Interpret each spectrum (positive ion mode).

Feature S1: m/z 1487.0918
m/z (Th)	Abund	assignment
447.3473	8	C28H47O4+
233.1744	12	C12H25O4+
175.1328	37	C9H19O3+
118.0960	5
117.0912	100	C6H13O2+
115.0755	21	C6H11O2+
101.0976	5
99.0810	9	C6H11O+
97.0652	5	C6H9O+
87.0446	9	C4H7O2+
ID: Ion C75H156NO26+, likely [M+NH4]+ of C75H152O26; structure open. tR 376 s.
Chance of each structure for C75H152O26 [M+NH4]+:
- CC(O)COC(C)COC(C)COC(C)COC(C)COC(C)COC(C)COC(C)COC(C)COC(C)COC(C)COC(C)COC(C)COC(C)COC(C)COC(C)COC(C)COC(C)COC(C)COC(C)COC(C)COC(C)COC(C)COC(C)COC(C)CO: 0.49
- none of these: 0.51

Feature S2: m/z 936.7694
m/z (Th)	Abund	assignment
936.7694	4	precursor
312.2972	20
311.2939	95	C20H39O2+
284.2660	19
283.2627	100	C18H35O2+
95.0859	2
ID: Likely CCCCCCCCCCCCCCCCCC(=O)OCCOCCOCCOCCOCCOCCOCCOCCOCCOC(=O)CCCCCCCCCCCCCCC or a close isomer (C52H102O12, [M+NH4]+). Likely class: Glycerolipids. tR 385 s.
Chance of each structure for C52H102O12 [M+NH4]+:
- CCCCCCCCCCCCCCCCCC(=O)OCCOCCOCCOCCOCCOCCOCCOCCOCCOC(=O)CCCCCCCCCCCCCCC: 0.75
- none of these: 0.25

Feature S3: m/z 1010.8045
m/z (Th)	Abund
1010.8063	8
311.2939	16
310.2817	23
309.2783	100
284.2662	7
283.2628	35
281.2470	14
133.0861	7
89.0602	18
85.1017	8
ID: Fragments with one fitting formula: 89.0602 C4H9O2+, 85.1017 C6H13+. tR 403 s.

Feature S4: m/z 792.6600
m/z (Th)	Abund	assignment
792.6577	3	precursor
312.2973	3
311.2938	10	C20H39O2+
284.2661	18
283.2628	100	C18H35O2+
256.2349	18
255.2315	98	C16H31O2+
227.2002	9	C14H27O2+
89.0601	2
ID: [M+NH4]+ of C44H86O10; a weak lead is CCCCCCCCCCCCCCCCCC(=O)OCCOCCOCCOCCOCCOCCOCCOC(=O)CCCCCCCCCCC or something close to it. Likely class: Glycerolipids. tR 388 s.
Chance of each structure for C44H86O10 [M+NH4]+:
- CCCCCCCCCCCCCCCCCC(=O)OCCOCCOCCOCCOCCOCCOCCOC(=O)CCCCCCCCCCC: 0.55
- none of these: 0.45

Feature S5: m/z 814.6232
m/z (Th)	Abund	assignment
340.3286	25
339.3255	100	C22H43O2+
311.2933	2
177.1120	4
133.0859	12
89.0602	18	C4H9O2+
ID: Ion C42H88NO13+, likely [M+NH4]+ of C42H84O13; structure open. tR 374 s.
Chance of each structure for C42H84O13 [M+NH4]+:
- CCCCCCCCCCCCCCCCCCCC(=O)OCCOCCOCCOCCOCCOCCOCCOCCOCCOCCOCCO (in silico): 0.19
- none of these: 0.81

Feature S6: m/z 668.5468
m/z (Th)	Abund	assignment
339.2887	69	C21H39O3+
337.2733	48	C21H37O3+
283.2628	94	C18H35O2+
135.1168	42	C10H15+
121.1028	47
109.1015	79	C8H13+
95.0859	95	C7H11+
93.0704	50	C7H9+
83.0860	45	C6H11+
81.0705	100	C6H9+
ID: Best ion formula, uncertain: C39H74NO7+. tR 389 s.

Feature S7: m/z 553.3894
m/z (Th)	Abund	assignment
553.3893	60	precursor
315.1786	4
314.1836	20
313.1803	100	C15H30NaO3S+
263.1979	6	C15H28NaO2+
ID: Ion C30H58NaO5S+, likely [M+Na]+ of C30H58O5S; structure open. tR 394 s.
Chance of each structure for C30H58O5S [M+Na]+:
- Didodecyl 3,3'-sulphinylbispropionate, CCCCCCCCCCCCOC(=O)CC[S+]([O-])CCC(=O)OCCCCCCCCCCCC: 0.37
- none of these: 0.63

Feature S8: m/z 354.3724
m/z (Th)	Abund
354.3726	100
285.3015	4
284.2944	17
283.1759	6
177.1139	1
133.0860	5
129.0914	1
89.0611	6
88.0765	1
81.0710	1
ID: Likely amylamine-C18:0, CCCCCCCCCCCCCCCCCC(=O)NCCCCC or a close isomer (C23H47NO, [M+H]+). tR 378 s.

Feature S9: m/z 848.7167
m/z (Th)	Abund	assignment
848.7175	3	precursor
312.2972	21
311.2939	98	C20H39O2+
284.2661	21
283.2628	100	C18H35O2+
ID: Likely CCCCCCCCCCCCCCCCCC(=O)OCCOCCOCCOCCOCCOCCOCCOC(=O)CCCCCCCCCCCCCCC or a close isomer (C48H94O10, [M+NH4]+). Likely class: Glycerolipids. tR 403 s.
Chance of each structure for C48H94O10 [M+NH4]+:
- CCCCCCCCCCCCCCCCCC(=O)OCCOCCOCCOCCOCCOCCOCCOC(=O)CCCCCCCCCCCCCCC: 0.75
- none of these: 0.25

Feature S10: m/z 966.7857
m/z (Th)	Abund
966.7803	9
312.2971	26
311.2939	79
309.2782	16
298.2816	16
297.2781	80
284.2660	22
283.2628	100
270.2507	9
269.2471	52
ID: Unknown. tR 402 s.

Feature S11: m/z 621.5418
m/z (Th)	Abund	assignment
603.5311	33
340.2917	28
339.2893	100	C21H39O3+
135.1168	24	C10H15+
121.1029	23
109.1014	28	C8H13+
97.1027	20
95.0859	42	C7H11+
83.0861	29	C6H11+
81.0704	40	C6H9+
ID: Best ion formula, uncertain: C39H73O5+. tR 383 s.

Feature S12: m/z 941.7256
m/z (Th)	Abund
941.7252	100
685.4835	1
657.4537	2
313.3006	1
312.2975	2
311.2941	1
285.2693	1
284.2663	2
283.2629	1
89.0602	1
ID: Best ion formula, uncertain: C52H102NaO12+. tR 382 s.

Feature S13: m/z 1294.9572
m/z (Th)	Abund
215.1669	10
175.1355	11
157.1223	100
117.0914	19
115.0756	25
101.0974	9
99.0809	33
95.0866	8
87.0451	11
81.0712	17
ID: Fragments with one fitting formula: 117.0914 C6H13O2+, 115.0756 C6H11O2+, 99.0809 C6H11O+. tR 380 s.

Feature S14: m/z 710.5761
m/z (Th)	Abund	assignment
369.3623	2
368.3600	29
367.3566	100	C24H47O2+
200.2370	3
133.0859	7
89.0602	12
ID: [M+NH4]+ of C38H76O10; a weak lead is CCCCCCCCCCCCCCCCCCCCCC(=O)OCCOCCOCCOCCOCCOCCOCCOCCO or something close to it. Likely class: Fatty Acyls. tR 398 s.
Chance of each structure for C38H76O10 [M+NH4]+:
- CCCCCCCCCCCCCCCCCCCCCC(=O)OCCOCCOCCOCCOCCOCCOCCOCCO: 0.70
- none of these: 0.30

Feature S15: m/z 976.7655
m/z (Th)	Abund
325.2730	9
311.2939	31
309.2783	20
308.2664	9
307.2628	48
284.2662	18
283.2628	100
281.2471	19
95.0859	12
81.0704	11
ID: Fragments with one fitting formula: 95.0859 C7H11+, 81.0704 C6H9+. tR 382 s.

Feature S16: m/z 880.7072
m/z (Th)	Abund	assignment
880.7079	4	precursor
311.2937	8	C20H39O2+
284.2660	18
283.2627	96	C18H35O2+
256.2348	17
255.2314	100	C16H31O2+
227.2002	9	C14H27O2+
95.0859	2
ID: [M+NH4]+ of C48H94O12; a weak lead is CCCCCCCCCCCCCCCCCC(=O)OCCOCCOCCOCCOCCOCCOCCOCCOCCOC(=O)CCCCCCCCCCC or something close to it. tR 376 s.
Chance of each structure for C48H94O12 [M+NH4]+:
- CCCCCCCCCCCCCCCCCC(=O)OCCOCCOCCOCCOCCOCCOCCOCCOCCOC(=O)CCCCCCCCCCC: 0.51
- none of these: 0.49

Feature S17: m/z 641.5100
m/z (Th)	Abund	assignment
641.5109	100	precursor
573.4872	17
339.2892	9
311.2575	9
121.1014	6
109.1014	10	C8H13+
97.1026	5
95.0860	12	C7H11+
83.0869	6
81.0712	11
ID: Best ion formula, uncertain: C39H70NaO5+. tR 385 s.

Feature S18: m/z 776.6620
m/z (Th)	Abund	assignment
312.2972	5
311.2939	21	C20H39O2+
284.2661	20
283.2627	100	C18H35O2+
256.2347	4
255.2315	21	C16H31O2+
ID: Best ion formula, uncertain: C44H90NO9+. tR 388 s.
Chance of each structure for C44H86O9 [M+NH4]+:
- CCCCCCCCCCCCCCCC(=O)OCCOCCOCCOCCOCCOCCOC(=O)CCCCCCCCCCCCCCC: 0.45
- none of these: 0.55

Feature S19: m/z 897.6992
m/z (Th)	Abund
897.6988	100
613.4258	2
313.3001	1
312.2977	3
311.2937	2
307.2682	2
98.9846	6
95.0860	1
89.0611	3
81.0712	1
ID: [M+Na]+ of C50H98O11; a weak lead is CCCCCCCCCCCCCCCCCC(=O)OCCOCCOCCOCCOCCOCCOCCOCCOC(=O)CCCCCCCCCCCCCCC or something close to it. tR 384 s.

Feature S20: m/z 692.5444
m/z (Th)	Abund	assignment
545.4933	9	C36H65O3+
428.3001	13	C23H42NO6+
410.2895	13	C23H40NO5+
392.2790	8	C23H38NO4+
148.0603	90	C5H10NO4+
130.0499	100	C5H8NO3+
102.0553	66	C4H8NO2+
95.0859	10	C7H11+
84.0449	65	C4H6NO+
81.0704	9	C6H9+
ID: Ion C41H74NO7+, likely [M+H]+ of C41H73NO7; structure open. tR 402 s.

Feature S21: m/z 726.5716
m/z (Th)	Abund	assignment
340.3286	27
339.3254	100	C22H43O2+
177.1120	2
133.0859	9
89.0602	13
ID: Ion C38H80NO11+, likely [M+NH4]+ of C38H76O11; structure open. tR 375 s.
Chance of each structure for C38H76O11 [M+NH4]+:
- CCCCCCCCC=CCCCCCCCCOCCOCCOCCOCCOCCOCCOCCOCCOCCOCCO: 0.23
- CCCCCCCCCCCCCCCCCCCC(=O)OCCOCCOCCOCCOCCOCCOCCOCCOCCO (in silico): 0.11
- none of these: 0.66

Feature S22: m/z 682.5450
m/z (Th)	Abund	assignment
341.3312	2
340.3285	28
339.3253	100	C22H43O2+
177.1120	2
133.0859	7
89.0602	12
ID: Ion C36H76NO10+, likely [M+NH4]+ of C36H72O10; structure open. tR 375 s.
Chance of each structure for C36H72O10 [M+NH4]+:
- CCCCCCCCCCCCCCCCCCCC(=O)OCCOCCOCCOCCOCCOCCOCCOCCO (in silico): 0.18
- CCCCCCCCC=CCCCCCCCCOCCOCCOCCOCCOCCOCCOCCOCCOCCO: 0.05
- none of these: 0.77

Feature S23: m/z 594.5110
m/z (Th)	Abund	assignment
339.2887	28	C21H39O3+
311.2580	30	C19H35O3+
297.2422	27	C18H33O3+
279.2314	100	C18H31O2+
183.1379	87	C11H19O2+
121.1013	22
109.1014	23	C8H13+
95.0859	36	C7H11+
83.0861	24	C6H11+
81.0704	32	C6H9+
ID: Ion C36H68NO5+, likely [M+NH4]+ of C36H64O5; structure open. tR 393 s.

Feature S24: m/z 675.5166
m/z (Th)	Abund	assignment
675.5193	100	precursor
545.3852	37	C31H54NaO6+
312.2987	39
311.2949	67	C20H39O2+
309.2786	77
283.2623	57	C18H35O2+
270.3202	41
242.2839	45
117.0914	40	C6H13O2+
89.0602	49
ID: Best ion formula, uncertain: C39H72NaO7+. tR 406 s.

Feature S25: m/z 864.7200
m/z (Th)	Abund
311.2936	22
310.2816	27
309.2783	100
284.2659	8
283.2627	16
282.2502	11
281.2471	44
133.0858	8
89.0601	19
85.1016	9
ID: Fragments with one fitting formula: 89.0601 C4H9O2+, 85.1016 C6H13+. tR 384 s.

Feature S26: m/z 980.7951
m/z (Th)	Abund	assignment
980.8013	5	precursor
312.2974	23
311.2940	100	C20H39O2+
309.2784	10	C20H37O2+
284.2664	15
283.2628	83	C18H35O2+
133.0859	3
95.0859	5	C7H11+
89.0602	5
81.0705	4
ID: [M+NH4]+ of C54H106O13; a weak lead is CCCCCCCCCCCCCCCCCC(=O)OCCOCCOCCOCCOCCOCCOCCOCCOCCOCCOC(=O)CCCCCCCCCCCCCCC or something close to it. Likely class: Glycerolipids. tR 378 s.
Chance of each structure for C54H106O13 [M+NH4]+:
- CCCCCCCCCCCCCCCCCC(=O)OCCOCCOCCOCCOCCOCCOCCOCCOCCOCCOC(=O)CCCCCCCCCCCCCCC: 0.60
- none of these: 0.40

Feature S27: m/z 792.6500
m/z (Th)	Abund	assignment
792.6588	5	precursor
312.2973	10
311.2938	37	C20H39O2+
284.2661	20
283.2627	99	C18H35O2+
256.2348	18
255.2314	100	C16H31O2+
228.2040	6
227.2002	40	C14H27O2+
95.0859	2
ID: Best ion formula, uncertain: C44H90NO10+. tR 393 s.
Chance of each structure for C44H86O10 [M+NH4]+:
- CCCCCCCCCCCCCCCCCC(=O)OCCOCCOCCOCCOCCOCCOCCOC(=O)CCCCCCCCCCC: 0.44
- none of these: 0.56

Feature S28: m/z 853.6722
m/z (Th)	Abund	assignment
853.6729	100	precursor
597.4340	1	C32H62NaO8+
569.4003	1
312.2974	1
311.2938	1	C20H39O2+
309.2782	2
284.2657	1
283.2621	1
117.0911	1	C6H13O2+
89.0601	1
ID: [M+Na]+ of C48H94O10; a weak lead is CCCCCCCCCCCCCCCCCC(=O)OCCOCCOCCOCCOCCOCCOCCOC(=O)CCCCCCCCCCCCCCC or something close to it. Likely class: Glycerolipids. A better scan would help confirm this. tR 407 s.
Chance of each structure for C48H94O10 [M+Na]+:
- CCCCCCCCCCCCCCCCCC(=O)OCCOCCOCCOCCOCCOCCOCCOC(=O)CCCCCCCCCCCCCCC: 0.59
- none of these: 0.41

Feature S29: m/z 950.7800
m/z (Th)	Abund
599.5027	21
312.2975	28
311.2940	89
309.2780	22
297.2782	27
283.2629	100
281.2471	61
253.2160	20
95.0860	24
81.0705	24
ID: Fragments with one fitting formula: 95.0860 C7H11+, 81.0705 C6H9+. tR 379 s.

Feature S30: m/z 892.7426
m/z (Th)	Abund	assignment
892.7441	4	precursor
312.2971	21
311.2939	95	C20H39O2+
284.2660	19
283.2627	100	C18H35O2+
269.2469	2
95.0858	2
ID: Likely CCCCCCCCCCCCCCCCCC(=O)OCCOCCOCCOCCOCCOCCOCCOCCOC(=O)CCCCCCCCCCCCCCC or a close isomer (C50H98O11, [M+NH4]+). Likely class: Glycerolipids. tR 406 s.
Chance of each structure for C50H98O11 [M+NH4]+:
- CCCCCCCCCCCCCCCCCC(=O)OCCOCCOCCOCCOCCOCCOCCOCCOC(=O)CCCCCCCCCCCCCCC: 0.75
- none of these: 0.25

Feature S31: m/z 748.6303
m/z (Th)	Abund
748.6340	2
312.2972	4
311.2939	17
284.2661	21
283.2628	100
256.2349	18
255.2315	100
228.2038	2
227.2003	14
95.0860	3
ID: Tentative formulas, best first: C42H86NO9+ (score 0.38, explains 71%). tR 397 s.

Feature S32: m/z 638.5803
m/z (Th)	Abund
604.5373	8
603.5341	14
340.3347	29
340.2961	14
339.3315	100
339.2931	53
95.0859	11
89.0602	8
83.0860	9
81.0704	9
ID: Fragments with one fitting formula: 95.0859 C7H11+, 89.0602 C4H9O2+, 83.0860 C6H11+, 81.0704 C6H9+. tR 375 s.

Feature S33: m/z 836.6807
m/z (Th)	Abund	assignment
836.6823	5	precursor
312.2971	5
311.2939	22	C20H39O2+
284.2660	19
283.2627	96	C18H35O2+
256.2349	17
255.2315	100	C16H31O2+
228.2037	4
227.2002	24	C14H27O2+
95.0859	2
ID: [M+NH4]+ of C46H90O11; a weak lead is CCCCCCCCCCCCCCCCCC(=O)OCCOCCOCCOCCOCCOCCOCCOCCOC(=O)CCCCCCCCCCC or something close to it. tR 385 s.
Chance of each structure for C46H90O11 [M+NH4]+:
- CCCCCCCCCCCCCCCCCC(=O)OCCOCCOCCOCCOCCOCCOCCOCCOC(=O)CCCCCCCCCCC: 0.52
- none of these: 0.48

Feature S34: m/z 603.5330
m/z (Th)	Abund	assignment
603.5345	100	precursor
265.2522	21	C18H33O+
135.1168	31	C10H15+
121.1013	37
109.1015	39	C8H13+
97.1016	38	C7H13+
95.0860	68	C7H11+
93.0703	24	C7H9+
83.0861	52	C6H11+
81.0704	61	C6H9+
ID: Ion C39H71O4+, likely [M+H-H2O]+ of C39H72O5; structure open. Likely class: Glycerolipids. tR 376 s.

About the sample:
Organism: Homo sapiens
Mass spectrometer: Q Exactive
Study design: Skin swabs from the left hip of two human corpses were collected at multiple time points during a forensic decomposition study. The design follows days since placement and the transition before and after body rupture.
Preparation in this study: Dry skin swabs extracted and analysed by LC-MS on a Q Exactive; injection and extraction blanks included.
Material: skin swab, left hip (dry swab)
Clinical group: post rupture
Time: 14 days since placement
Dataset: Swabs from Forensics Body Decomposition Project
Keywords: Corpse, Swab, Decomposition
